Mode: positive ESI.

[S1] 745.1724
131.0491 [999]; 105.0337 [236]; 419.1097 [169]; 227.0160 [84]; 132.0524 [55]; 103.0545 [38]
Not annotated. Observed at 210 s.

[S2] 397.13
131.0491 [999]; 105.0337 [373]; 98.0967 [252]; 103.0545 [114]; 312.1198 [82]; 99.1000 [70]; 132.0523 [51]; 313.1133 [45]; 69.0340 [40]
Small ions: 103.0545 C8H7+, 98.0967 C6H12N+. Observed at 193 s.

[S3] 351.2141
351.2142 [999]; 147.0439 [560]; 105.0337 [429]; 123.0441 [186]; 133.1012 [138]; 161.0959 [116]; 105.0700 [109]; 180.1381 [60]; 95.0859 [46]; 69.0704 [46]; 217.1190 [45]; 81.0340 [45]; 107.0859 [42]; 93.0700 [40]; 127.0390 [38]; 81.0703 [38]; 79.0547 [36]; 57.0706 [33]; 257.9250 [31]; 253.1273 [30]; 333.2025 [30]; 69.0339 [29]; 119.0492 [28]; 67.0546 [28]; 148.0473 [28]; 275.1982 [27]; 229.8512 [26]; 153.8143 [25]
Small ions: 133.1012 C10H13+, 127.0390 C6H7O3+, 123.0441 C7H7O2+, 107.0859 C8H11+, 105.0700 C8H9+, 95.0859 C7H11+, 93.0700 C7H9+, 81.0703 C6H9+, 81.0340 C5H5O+, 79.0547 C6H7+, 69.0704 C5H9+, 69.0339 C4H5O+, 67.0546 C5H7+. Observed at 200 s.

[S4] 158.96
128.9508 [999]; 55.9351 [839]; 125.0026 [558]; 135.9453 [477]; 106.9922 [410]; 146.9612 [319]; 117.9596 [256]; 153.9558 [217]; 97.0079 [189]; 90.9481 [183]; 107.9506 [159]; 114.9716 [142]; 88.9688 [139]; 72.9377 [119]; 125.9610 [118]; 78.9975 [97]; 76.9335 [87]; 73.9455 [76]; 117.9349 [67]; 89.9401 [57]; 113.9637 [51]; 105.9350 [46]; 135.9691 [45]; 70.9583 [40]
Likely inorganic or metal-containing ion. (p = 0.80). Observed at 210 s.

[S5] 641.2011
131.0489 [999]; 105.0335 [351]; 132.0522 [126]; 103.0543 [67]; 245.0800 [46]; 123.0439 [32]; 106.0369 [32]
Small ions: 131.0489 C9H7O+, 103.0543 C8H7+. Observed at 212 s.

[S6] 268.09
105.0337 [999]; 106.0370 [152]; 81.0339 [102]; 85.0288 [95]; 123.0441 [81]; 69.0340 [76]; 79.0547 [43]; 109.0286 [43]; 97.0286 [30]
Small ions: 85.0288 C4H5O2+, 81.0339 C5H5O+, 69.0340 C4H5O+. Observed at 193 s.

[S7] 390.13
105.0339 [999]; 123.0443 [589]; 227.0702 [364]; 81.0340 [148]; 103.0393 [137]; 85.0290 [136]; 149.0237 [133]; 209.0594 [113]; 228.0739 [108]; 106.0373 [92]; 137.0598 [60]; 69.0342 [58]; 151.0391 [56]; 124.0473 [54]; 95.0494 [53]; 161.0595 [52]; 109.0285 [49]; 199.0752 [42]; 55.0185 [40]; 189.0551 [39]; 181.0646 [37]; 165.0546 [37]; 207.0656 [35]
Small ions: 123.0443 C7H7O2+, 103.0393 C4H7O3+, 95.0494 C6H7O+, 85.0290 C4H5O2+, 81.0340 C5H5O+. Observed at 198 s.

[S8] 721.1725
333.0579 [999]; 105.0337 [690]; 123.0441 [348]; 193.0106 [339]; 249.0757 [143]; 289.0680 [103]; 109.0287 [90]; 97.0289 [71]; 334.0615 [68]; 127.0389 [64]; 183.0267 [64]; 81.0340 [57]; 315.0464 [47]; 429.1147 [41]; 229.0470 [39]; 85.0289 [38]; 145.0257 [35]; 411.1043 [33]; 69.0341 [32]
Small ions: 127.0389 C6H7O3+, 123.0441 C7H7O2+, 109.0287 C6H5O2+, 97.0289 C5H5O2+, 81.0340 C5H5O+. Observed at 187 s.

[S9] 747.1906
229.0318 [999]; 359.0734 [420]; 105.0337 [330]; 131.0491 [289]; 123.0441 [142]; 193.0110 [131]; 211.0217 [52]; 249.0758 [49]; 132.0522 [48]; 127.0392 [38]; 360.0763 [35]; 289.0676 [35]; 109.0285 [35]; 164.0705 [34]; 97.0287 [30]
Small ions: 123.0441 C7H7O2+. Observed at 208 s.

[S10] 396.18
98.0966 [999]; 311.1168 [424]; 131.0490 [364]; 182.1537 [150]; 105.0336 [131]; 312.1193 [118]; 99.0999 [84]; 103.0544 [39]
Small ions: 98.0966 C6H12N+. Observed at 192 s.

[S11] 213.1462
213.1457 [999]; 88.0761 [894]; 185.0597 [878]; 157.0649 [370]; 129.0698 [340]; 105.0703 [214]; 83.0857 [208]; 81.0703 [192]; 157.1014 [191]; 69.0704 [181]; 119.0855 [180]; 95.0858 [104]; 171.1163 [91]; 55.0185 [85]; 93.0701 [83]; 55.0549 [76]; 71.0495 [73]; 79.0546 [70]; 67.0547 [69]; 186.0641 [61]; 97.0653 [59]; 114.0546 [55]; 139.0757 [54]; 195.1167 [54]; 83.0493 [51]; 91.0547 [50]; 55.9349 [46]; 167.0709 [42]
Small ions: 139.0757 C8H11O2+. Observed at 204 s.

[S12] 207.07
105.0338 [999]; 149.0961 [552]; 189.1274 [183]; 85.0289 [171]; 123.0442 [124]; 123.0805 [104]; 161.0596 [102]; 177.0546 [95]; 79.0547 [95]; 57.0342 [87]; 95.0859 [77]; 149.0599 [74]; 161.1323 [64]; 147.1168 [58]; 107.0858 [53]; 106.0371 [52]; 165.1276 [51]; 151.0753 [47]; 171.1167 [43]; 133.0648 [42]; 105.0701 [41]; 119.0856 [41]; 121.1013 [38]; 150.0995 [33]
Small ions: 95.0859 C7H11+, 85.0289 C4H5O2+, 79.0547 C6H7+. Observed at 187 s.

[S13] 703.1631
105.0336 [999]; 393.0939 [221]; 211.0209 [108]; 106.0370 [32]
Not annotated. Observed at 191 s.

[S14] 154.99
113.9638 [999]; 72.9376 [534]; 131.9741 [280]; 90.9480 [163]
Likely inorganic or metal-containing ion. (p = 0.80). Observed at 191 s.

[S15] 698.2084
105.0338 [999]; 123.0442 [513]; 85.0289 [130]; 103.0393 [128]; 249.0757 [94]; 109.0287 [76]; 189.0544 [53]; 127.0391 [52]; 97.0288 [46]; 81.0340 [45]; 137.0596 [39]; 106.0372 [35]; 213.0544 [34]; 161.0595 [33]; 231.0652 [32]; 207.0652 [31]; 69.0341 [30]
Small ions: 127.0391 C6H7O3+, 123.0442 C7H7O2+, 109.0287 C6H5O2+, 103.0393 C4H7O3+, 85.0289 C4H5O2+. Observed at 196 s.

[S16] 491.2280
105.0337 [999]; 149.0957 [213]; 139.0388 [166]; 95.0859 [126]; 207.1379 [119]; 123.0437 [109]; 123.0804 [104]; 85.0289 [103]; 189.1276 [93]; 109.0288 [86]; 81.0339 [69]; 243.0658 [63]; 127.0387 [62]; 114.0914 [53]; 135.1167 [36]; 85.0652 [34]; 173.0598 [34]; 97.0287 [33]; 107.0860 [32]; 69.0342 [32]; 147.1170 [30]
Small ions: 139.0388 C7H7O3+, 127.0387 C6H7O3+, 123.0804 C8H11O+, 123.0437 C7H7O2+, 114.0914 C6H12NO+, 109.0288 C6H5O2+, 95.0859 C7H11+, 85.0289 C4H5O2+, 81.0339 C5H5O+. Observed at 188 s.

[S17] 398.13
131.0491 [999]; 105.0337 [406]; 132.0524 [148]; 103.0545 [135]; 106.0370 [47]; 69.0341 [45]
Tentative composition C22H21O7+. What was isolated is the M+1 isotope of that ion. (p = 0.60). Observed at 196 s.

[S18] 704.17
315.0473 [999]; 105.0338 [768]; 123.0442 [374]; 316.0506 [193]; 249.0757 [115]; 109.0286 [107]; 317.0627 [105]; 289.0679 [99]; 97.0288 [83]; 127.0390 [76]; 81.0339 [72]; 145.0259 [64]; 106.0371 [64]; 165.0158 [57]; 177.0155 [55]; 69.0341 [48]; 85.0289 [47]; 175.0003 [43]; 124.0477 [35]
Small ions: 127.0390 C6H7O3+, 123.0442 C7H7O2+, 109.0286 C6H5O2+, 97.0288 C5H5O2+, 81.0339 C5H5O+. Observed at 197 s.

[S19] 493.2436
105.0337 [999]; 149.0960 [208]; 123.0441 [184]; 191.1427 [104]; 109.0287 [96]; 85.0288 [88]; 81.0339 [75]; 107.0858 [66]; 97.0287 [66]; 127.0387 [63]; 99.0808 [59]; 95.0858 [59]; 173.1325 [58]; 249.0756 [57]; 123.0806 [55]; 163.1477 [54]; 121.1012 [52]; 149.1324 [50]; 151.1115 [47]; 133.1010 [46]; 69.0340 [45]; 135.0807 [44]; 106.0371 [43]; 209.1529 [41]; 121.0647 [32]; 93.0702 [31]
Small ions: 173.1325 C13H17+, 149.1324 C11H17+, 149.0960 C10H13O+, 127.0387 C6H7O3+, 123.0806 C8H11O+, 123.0441 C7H7O2+, 121.1012 C9H13+, 109.0287 C6H5O2+, 107.0858 C8H11+, 99.0808 C6H11O+, 97.0287 C5H5O2+, 95.0858 C7H11+, 85.0288 C4H5O2+, 81.0339 C5H5O+. Observed at 200 s.

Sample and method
Organism: Euphorbiaceae
Acquired on: Q-Exactive Plus
Preparation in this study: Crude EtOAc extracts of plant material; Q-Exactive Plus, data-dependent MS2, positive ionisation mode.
Material: plant crude extract
Extract: ethyl acetate
Method: Q-Exactive Plus, ddMS2, positive mode
Setting: New Caledonia
Dataset: New Caledonian Euphorbiaceae part1
Tags: euphorbiaceae, new-caledonia
Accession: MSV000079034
